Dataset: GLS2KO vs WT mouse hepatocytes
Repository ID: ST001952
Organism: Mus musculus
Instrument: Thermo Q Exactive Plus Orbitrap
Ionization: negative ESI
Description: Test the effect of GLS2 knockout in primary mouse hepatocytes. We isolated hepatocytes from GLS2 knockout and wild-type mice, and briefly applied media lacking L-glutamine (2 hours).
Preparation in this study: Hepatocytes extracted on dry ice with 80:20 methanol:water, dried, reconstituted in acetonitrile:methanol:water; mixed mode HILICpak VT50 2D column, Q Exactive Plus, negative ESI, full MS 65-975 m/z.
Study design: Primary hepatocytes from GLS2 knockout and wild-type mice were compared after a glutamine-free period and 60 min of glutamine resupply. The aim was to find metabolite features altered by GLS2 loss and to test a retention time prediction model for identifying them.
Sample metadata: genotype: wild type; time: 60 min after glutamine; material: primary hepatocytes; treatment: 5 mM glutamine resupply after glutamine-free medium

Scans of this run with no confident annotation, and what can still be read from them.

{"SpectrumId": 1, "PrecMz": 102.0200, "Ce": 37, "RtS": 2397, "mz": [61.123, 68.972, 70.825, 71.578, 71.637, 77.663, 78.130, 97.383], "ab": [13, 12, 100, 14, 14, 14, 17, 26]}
Tentative composition C3H4NO3-. A better scan would help confirm this. Some main peaks are unassigned, so the spectrum may be mixed. The spectrum may be mixed.

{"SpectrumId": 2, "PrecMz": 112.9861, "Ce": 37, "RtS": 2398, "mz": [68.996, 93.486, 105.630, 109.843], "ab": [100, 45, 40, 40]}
Ion formula C2F3O2-; adduct and structure open. A better scan would help confirm this. Some main peaks are unassigned, so the spectrum may be mixed.

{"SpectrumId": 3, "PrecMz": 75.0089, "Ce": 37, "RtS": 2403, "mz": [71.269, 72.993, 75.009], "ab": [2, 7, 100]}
Ion formula C2H3O3-; adduct and structure open. May be an in-source fragment.

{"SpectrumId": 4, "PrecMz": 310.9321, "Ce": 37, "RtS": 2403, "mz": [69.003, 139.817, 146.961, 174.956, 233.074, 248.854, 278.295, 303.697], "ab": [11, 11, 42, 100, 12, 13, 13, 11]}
Reads as inorganic or metal-containing ion.

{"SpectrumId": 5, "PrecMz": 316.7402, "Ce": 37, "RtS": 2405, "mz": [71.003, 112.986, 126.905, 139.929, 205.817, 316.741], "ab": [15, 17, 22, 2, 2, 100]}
Reads as inorganic or metal-containing ion.

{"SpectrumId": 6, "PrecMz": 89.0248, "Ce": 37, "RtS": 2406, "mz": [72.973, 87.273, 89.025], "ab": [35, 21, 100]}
Ion formula C3H5O3-; adduct and structure open. A better scan would help confirm this.

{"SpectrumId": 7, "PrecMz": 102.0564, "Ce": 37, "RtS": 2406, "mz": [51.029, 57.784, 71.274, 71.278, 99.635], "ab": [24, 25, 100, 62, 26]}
Tentative composition C4H8NO2-. A better scan would help confirm this. Some main peaks are unassigned, so the spectrum may be mixed.

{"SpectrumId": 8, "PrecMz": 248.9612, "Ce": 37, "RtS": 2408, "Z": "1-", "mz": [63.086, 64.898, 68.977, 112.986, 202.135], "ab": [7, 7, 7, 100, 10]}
Reads as inorganic or metal-containing ion.

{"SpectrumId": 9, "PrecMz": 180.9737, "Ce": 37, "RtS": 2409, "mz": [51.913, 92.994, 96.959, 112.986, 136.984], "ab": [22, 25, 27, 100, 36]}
Reads as inorganic or metal-containing ion.

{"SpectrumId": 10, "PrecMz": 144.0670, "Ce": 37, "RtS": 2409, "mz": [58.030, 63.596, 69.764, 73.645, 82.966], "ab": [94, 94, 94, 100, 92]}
Ion formula C6H10NO3-; adduct and structure open. A better scan would help confirm this. Some main peaks are unassigned, so the spectrum may be mixed.

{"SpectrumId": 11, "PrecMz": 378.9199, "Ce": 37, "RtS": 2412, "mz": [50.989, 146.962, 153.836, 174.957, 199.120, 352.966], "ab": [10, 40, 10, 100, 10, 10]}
Reads as inorganic or metal-containing ion.

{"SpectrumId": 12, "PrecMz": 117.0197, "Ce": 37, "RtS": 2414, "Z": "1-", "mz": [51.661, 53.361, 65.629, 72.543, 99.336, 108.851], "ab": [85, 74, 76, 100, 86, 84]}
Ion formula C4H5O4-; adduct and structure open. A better scan would help confirm this. Some main peaks are unassigned, so the spectrum may be mixed.

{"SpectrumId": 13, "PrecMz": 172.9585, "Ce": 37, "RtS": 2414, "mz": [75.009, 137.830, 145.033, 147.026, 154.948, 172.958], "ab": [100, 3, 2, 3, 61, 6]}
Precursor loses H2O to 154.948. No confident formula. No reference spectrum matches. The spectrum may be mixed.

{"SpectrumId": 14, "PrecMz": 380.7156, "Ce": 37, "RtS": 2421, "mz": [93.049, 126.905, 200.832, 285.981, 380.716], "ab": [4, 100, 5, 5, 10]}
Reads as inorganic or metal-containing ion.

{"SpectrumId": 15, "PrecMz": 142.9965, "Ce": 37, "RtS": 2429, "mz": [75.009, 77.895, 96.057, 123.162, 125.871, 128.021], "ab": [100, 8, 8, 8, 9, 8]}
No confident formula. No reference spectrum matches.
